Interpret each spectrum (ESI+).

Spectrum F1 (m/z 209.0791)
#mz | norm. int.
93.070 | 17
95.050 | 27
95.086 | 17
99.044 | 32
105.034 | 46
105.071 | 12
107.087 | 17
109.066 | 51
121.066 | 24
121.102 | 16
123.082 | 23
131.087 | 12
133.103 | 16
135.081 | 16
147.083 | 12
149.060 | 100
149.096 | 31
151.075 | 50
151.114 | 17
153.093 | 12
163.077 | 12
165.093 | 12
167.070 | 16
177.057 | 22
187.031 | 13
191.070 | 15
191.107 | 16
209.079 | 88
Best ion formula, uncertain: C9H14NaO4+. A better scan would help confirm this. tR 74 s.

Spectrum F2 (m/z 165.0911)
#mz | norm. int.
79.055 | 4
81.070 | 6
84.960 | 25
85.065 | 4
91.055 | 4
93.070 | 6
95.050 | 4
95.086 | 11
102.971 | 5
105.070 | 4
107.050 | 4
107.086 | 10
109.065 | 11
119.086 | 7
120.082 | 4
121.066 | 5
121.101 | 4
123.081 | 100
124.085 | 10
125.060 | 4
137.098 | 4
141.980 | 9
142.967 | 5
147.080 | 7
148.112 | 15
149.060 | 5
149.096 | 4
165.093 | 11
Likely formula C10H12O2 ([M+H]+, ion C10H13O2+). Estimated probability 0.83. tR 74 s.
Assigned peaks: 149.060 C9H9O2+ loss of CH4; 147.080 C10H11O+ loss of H2O; 119.086 C9H11+ loss of CH2O2; 109.065 C7H9O+ loss of C3H4O; 107.086 C8H11+ loss of C2H2O2; 95.086 C7H11+ loss of C3H2O2; 95.050 C6H7O+ loss of C4H6O; 93.070 C7H9+ loss of C3H4O2; 81.070 C6H9+ loss of C4H4O2; 79.055 C6H7+ loss of C4H6O2

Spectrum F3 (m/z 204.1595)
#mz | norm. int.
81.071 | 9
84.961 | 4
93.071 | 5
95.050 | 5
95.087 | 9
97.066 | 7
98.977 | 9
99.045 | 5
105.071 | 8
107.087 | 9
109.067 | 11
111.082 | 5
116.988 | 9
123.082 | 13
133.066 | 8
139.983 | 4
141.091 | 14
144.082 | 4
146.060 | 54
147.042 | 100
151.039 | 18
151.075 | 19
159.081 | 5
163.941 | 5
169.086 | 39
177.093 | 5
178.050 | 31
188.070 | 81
Best ion formula, uncertain: C10H22NO3+. A better scan would help confirm this. Some main peaks are unassigned, so the spectrum may be mixed. tR 75 s.

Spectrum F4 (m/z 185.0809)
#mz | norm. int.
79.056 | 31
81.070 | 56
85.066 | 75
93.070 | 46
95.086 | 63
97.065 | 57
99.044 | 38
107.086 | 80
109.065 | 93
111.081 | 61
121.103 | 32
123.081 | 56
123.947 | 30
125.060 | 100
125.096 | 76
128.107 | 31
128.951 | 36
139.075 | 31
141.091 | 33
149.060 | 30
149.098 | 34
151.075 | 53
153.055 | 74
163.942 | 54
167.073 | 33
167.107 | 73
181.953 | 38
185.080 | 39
Likely formula C9H12O4 ([M+H]+, ion C9H13O4+). Estimated probability 0.75. tR 75 s.
Assigned peaks: 185.080 precursor; 153.055 C8H9O3+ loss of CH4O; 149.060 C9H9O2+ loss of 2 H2O; 141.091 C8H13O2+ loss of CO2; 139.075 C8H11O2+ loss of CH2O2; 125.060 C7H9O2+ loss of C2H4O2; 111.081 C7H11O+ loss of C2H2O3; 109.065 C7H9O+ loss of C2H4O3; 107.086 C8H11+ loss of CH2O4; 99.044 C5H7O2+ loss of C4H6O2; 97.065 C6H9O+ loss of C3H4O3; 95.086 C7H11+ loss of C2H2O4; 93.070 C7H9+ loss of C2H4O4; 81.070 C6H9+

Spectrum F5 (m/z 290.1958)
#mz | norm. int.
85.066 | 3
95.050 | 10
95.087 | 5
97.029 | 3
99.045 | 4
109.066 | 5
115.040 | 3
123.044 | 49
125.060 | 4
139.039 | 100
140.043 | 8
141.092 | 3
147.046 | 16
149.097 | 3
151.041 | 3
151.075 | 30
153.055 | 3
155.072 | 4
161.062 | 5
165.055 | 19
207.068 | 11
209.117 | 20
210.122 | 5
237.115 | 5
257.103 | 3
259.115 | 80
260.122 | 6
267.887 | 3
Best ion formula, uncertain: C14H28NO5+. A better scan would help confirm this. Estimated probability 0.76. tR 76 s.
Assigned peaks: 209.117 C12H17O3+ loss of C2H11NO2; 151.075 C9H11O2+; 139.039 C7H7O3+; 123.044 C7H7O2+; 109.066 C7H9O+

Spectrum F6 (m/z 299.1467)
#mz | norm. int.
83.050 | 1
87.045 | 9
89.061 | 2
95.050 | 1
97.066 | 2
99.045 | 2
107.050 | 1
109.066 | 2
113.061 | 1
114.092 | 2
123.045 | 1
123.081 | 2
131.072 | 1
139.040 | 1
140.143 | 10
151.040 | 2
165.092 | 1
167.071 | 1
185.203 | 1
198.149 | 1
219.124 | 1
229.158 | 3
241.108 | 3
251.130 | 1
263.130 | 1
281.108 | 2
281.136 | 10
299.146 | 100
Ion formula C13H24NaO6+; adduct and structure open. A better scan would help confirm this. tR 77 s.

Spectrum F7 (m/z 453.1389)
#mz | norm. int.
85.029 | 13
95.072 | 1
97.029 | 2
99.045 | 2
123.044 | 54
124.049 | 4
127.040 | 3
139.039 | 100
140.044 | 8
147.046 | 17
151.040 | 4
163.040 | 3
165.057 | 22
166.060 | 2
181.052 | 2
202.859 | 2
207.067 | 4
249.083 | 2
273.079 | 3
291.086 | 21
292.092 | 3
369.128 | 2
Tentatively Catechin-5-O-glucoside, OCC1OC(Oc2cc(O)cc3c2CC(O)C(c2ccc(O)c(O)c2)O3)C(O)C(O)C1O or a related isomer (C21H24O11, [M+H]+). Likely class: Flavonoids. A better scan would help confirm this. Estimated probability 0.51. tR 77 s.
Assigned peaks: 291.086 C15H15O6+; 139.039 C7H7O3+; 123.044 C7H7O2+; 85.029 C4H5O2+
Structure candidates for C21H24O11 [M+H]+, most likely first: 0.16 Catechin-5-O-glucoside, OCC1OC(Oc2cc(O)cc3c2CC(O)C(c2ccc(O)c(O)c2)O3)C(O)C(O)C1O; 0.15 Catechin 7-O-glucopyranoside, OCC1OC(Oc2cc(O)c3c(c2)OC(c2ccc(O)c(O)c2)C(O)C3)C(O)C(O)C1O; 0.06 Catechin 3-O-glucose, OCC1OC(OC2Cc3c(O)cc(O)cc3OC2c2ccc(O)c(O)c2)C(O)C(O)C1O; 0.04 OCC1OC(CO)(OC2Cc3c(O)cc(O)cc3OC2c2ccc(O)c(O)c2)C(O)C1O; 0.04 Catechin 3'-glucoside, OCC1OC(Oc2cc(C3Oc4cc(O)cc(O)c4CC3O)ccc2O)C(O)C(O)C1O; 0.55 something else

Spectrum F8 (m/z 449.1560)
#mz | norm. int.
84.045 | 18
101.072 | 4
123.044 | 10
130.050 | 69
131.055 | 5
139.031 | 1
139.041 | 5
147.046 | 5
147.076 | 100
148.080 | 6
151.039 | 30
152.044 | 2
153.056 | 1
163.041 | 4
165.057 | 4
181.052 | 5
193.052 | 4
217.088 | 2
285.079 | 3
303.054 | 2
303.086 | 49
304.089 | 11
Likely formula C21H24N2O9 ([M+H]+, ion C21H25N2O9+). Estimated probability 0.88. tR 79 s.
Assigned peaks: 303.086 C16H15O6+; 151.039 C8H7O3+; 147.076 C5H11N2O3+; 130.050 C5H8NO3+; 123.044 C7H7O2+; 84.045 C4H6NO+
Structure candidates for C21H24N2O9 [M+H]+, most likely first: 0.15 NC(=O)CCC(NCc1c(O)cc(O)c2c1OC(c1ccc(O)c(O)c1)C(O)C2)C(=O)O (in silico); 0.85 something else

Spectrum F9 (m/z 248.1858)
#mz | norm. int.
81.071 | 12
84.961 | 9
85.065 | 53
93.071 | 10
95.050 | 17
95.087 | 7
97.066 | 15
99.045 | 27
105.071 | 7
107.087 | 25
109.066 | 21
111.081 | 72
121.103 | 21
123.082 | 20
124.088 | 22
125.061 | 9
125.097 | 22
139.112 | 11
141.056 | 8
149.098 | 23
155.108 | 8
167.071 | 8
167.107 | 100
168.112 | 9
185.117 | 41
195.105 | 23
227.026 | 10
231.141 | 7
Likely formula C12H22O4 ([M+NH4]+, ion C12H26NO4+). Estimated probability 0.82. tR 79 s.
Assigned peaks: 185.117 C10H17O3+ loss of C2H9NO; 167.107 C10H15O2+ loss of C2H11NO2; 139.112 C9H15O+; 125.061 C7H9O2+; 111.081 C7H11O+; 85.065 C5H9O+; 81.071 C6H9+

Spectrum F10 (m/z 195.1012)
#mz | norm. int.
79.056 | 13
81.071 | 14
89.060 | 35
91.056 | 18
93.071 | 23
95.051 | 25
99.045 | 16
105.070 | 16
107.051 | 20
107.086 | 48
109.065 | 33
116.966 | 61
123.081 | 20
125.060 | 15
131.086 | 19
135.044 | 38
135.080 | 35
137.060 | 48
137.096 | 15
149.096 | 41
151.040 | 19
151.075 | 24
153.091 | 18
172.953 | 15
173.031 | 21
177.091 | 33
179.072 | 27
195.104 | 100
Neutral losses: H2O to 177.091, C2H2O to 153.091, CH2O2 + H2O to 131.086. Small ions: 153.091 C9H13O2+, 137.096 C9H13O+, 131.086 C10H11+, 125.060 C7H9O2+, 109.065 C7H9O+, 107.086 C8H11+, 105.070 C8H9+, 89.060 C4H9O2+. tR 79 s.

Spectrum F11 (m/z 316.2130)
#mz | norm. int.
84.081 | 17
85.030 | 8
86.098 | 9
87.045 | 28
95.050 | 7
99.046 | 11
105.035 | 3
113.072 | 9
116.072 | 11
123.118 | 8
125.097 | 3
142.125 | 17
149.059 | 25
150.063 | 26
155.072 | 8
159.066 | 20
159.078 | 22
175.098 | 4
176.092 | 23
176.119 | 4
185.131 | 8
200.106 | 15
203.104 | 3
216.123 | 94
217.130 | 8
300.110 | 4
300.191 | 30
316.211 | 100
Best ion formula, uncertain: C16H30NO5+. A better scan would help confirm this. Estimated probability 0.58. tR 79 s.
Assigned peaks: 316.211 precursor; 216.123 C10H18NO4+; 200.106 C13H14NO+; 176.092 C7H14NO4+; 159.066 C7H11O4+; 149.059 C9H9O2+; 87.045 C4H7O2+; 84.081 C5H10N+
Structure candidates for C16H29NO5 [M+H]+, most likely first: 0.20 COC(=O)CCC(=O)OCCN1C(C)(C)CC(O)CC1(C)C; 0.13 C=C(CC(=O)OC)OOCCN1C(C)(C)CC(O)CC1(C)C; 0.67 something else

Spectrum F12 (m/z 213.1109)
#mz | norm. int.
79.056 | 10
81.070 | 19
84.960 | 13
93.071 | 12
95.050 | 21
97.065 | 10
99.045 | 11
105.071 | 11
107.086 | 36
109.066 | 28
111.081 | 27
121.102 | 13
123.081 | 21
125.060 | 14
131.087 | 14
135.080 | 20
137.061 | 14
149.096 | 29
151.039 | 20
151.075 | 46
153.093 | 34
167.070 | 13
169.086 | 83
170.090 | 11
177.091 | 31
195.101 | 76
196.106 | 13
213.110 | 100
Neutral losses: H2O to 195.101, C2H6O to 167.070. Small ions: 125.060 C7H9O2+, 111.081 C7H11O+, 107.086 C8H11+, 99.045 C5H7O2+, 95.050 C6H7O+, 81.070 C6H9+. tR 79 s.

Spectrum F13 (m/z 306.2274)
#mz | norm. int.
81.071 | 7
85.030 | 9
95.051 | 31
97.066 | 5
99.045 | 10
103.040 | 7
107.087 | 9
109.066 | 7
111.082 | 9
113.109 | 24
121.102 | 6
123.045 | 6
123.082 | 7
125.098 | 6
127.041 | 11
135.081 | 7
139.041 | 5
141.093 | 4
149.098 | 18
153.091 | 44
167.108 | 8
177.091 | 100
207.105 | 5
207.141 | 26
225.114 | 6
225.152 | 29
Best ion formula, uncertain: C15H32NO5+. This spectrum alone may not be enough to confirm it. Some main peaks are unassigned, so the spectrum may be mixed. tR 80 s.

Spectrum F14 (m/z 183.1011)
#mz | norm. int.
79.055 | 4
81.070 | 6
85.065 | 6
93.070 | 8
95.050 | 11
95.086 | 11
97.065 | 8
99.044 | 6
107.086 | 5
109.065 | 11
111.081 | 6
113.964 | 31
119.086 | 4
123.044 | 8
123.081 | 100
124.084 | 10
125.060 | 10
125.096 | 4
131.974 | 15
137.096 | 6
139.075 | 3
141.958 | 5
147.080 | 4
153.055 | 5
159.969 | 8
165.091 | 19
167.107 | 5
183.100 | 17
Likely formula C10H14O3 ([M+H]+, ion C10H15O3+). Estimated probability 0.82. tR 80 s.
Assigned peaks: 183.100 precursor; 165.091 C10H13O2+ loss of H2O; 153.055 C8H9O3+ loss of C2H6; 147.080 C10H11O+ loss of 2 H2O; 137.096 C9H13O+ loss of CH2O2; 125.060 C7H9O2+ loss of C3H6O; 123.044 C7H7O2+ loss of C3H8O; 119.086 C9H11+ loss of CH2O2 + H2O; 111.081 C7H11O+ loss of C3H4O2; 109.065 C7H9O+ loss of C3H6O2; 107.086 C8H11+ loss of C2H4O3; 99.044 C5H7O2+ loss of C5H8O; 97.065 C6H9O+ loss of C4H6O2; 95.086 C7H11+ loss of C3H4O3; 95.050 C6H7O+ loss of C4H8O2; 93.070 C7H9+ loss of C3H6O3; 85.065 C5H9O+ loss of C5H6O2; 81.070 C6H9+

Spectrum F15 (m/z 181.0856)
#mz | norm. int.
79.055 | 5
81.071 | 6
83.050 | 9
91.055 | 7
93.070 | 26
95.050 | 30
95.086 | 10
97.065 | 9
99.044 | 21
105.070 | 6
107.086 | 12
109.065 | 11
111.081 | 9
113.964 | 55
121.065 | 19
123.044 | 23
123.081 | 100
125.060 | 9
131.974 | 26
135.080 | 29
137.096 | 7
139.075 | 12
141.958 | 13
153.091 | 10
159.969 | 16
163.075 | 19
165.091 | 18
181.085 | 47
Best ion formula, uncertain: C10H13O3+. Estimated probability 0.88. tR 80 s.
Assigned peaks: 181.085 precursor; 163.075 C10H11O2+ loss of H2O; 153.091 C9H13O2+ loss of CO; 139.075 C8H11O2+ loss of C2H2O; 137.096 C9H13O+ loss of CO2; 125.060 C7H9O2+ loss of C3H4O; 123.044 C7H7O2+ loss of C3H6O; 121.065 C8H9O+ loss of C2H4O2; 111.081 C7H11O+ loss of C3H2O2; 109.065 C7H9O+ loss of C3H4O2; 107.086 C8H11+ loss of C2H2O3; 105.070 C8H9+ loss of C2H4O3; 99.044 C5H7O2+ loss of C5H6O; 97.065 C6H9O+ loss of C4H4O2; 95.086 C7H11+ loss of C3H2O3; 95.050 C6H7O+ loss of C4H6O2; 93.070 C7H9+ loss of C3H4O3; 91.055 C7H7+ loss of C3H6O3; 83.050 C5H7O+ loss of C5H6O2; 81.071 C6H9+; 79.055 C6H7+

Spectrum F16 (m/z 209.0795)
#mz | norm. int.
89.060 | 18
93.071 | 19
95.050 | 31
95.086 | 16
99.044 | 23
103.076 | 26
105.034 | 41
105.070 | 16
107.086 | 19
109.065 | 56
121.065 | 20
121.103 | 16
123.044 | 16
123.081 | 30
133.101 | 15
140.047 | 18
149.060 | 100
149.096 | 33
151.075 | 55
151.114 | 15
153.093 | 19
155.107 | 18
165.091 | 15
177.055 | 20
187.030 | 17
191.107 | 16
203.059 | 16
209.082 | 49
Small ions: 165.091 C10H13O2+, 133.101 C10H13+, 123.044 C7H7O2+, 121.065 C8H9O+, 109.065 C7H9O+, 107.086 C8H11+, 105.070 C8H9+, 103.076 C5H11O2+, 99.044 C5H7O2+, 95.086 C7H11+, 95.050 C6H7O+, 89.060 C4H9O2+. tR 81 s.

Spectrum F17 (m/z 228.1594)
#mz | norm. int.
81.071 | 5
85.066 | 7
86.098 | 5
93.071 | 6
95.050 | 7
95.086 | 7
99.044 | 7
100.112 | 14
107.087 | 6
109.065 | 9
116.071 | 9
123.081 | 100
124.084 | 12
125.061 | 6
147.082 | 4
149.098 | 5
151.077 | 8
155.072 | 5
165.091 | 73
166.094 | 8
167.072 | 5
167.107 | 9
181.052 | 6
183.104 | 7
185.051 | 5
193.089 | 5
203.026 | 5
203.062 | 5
Likely formula C12H18O3 ([M+NH4]+, ion C12H22NO3+). Estimated probability 0.79. tR 82 s.
Assigned peaks: 167.107 C10H15O2+ loss of C2H7NO; 165.091 C10H13O2+ loss of C2H9NO; 109.065 C7H9O+; 99.044 C5H7O2+; 95.086 C7H11+; 95.050 C6H7O+
Structure candidates for C12H18O3 [M+NH4]+, most likely first: 0.10 Jasmonic acid, CCC=CCC1C(=O)CCC1CC(=O)O; 0.90 something else

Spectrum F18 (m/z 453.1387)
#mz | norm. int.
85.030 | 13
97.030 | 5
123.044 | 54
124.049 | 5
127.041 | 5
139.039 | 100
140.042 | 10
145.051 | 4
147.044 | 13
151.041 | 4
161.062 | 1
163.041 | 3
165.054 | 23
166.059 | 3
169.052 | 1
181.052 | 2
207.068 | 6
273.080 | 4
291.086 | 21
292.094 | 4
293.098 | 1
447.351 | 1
Tentatively Catechin 7-O-glucopyranoside, OCC1OC(Oc2cc(O)c3c(c2)OC(c2ccc(O)c(O)c2)C(O)C3)C(O)C(O)C1O or a related isomer (C21H24O11, [M+H]+). Likely class: Flavonoids. Estimated probability 0.50. tR 83 s.
Assigned peaks: 291.086 C15H15O6+; 165.054 C9H9O3+; 147.044 C9H7O2+; 139.039 C7H7O3+; 123.044 C7H7O2+
Structure candidates for C21H24O11 [M+H]+, most likely first: 0.50 Catechin 7-O-glucopyranoside, OCC1OC(Oc2cc(O)c3c(c2)OC(c2ccc(O)c(O)c2)C(O)C3)C(O)C(O)C1O; 0.17 Catechin-5-O-glucoside, OCC1OC(Oc2cc(O)cc3c2CC(O)C(c2ccc(O)c(O)c2)O3)C(O)C(O)C1O; 0.07 Catechin 4'-O-glucopyranoside, OCC1OC(Oc2ccc(C3Oc4cc(O)cc(O)c4CC3O)cc2O)C(O)C(O)C1O; 0.05 Catechin 3'-glucoside, OCC1OC(Oc2cc(C3Oc4cc(O)cc(O)c4CC3O)ccc2O)C(O)C(O)C1O; 0.21 something else

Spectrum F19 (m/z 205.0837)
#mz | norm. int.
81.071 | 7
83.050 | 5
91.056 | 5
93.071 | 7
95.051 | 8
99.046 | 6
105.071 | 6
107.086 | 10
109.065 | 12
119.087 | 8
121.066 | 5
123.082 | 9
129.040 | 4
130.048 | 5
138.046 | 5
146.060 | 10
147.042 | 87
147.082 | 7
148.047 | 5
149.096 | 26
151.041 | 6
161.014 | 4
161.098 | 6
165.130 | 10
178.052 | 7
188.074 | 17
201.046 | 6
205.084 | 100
Best ion formula, uncertain: C10H14NaO3+. A better scan would help confirm this. Estimated probability 0.88. tR 84 s.
Assigned peaks: 205.084 precursor; 147.042 C7H8NaO2+ loss of C3H6O; 109.065 C7H9O+ loss of C3H5NaO2; 107.086 C8H11+ loss of C2H3NaO3

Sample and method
Listed for the study as a whole: Homo sapiens, environmental samples
Acquired on: Orbitrap (Q-Exactive)
Study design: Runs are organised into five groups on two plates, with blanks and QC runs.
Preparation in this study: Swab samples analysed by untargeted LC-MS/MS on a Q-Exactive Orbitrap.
Material: swab
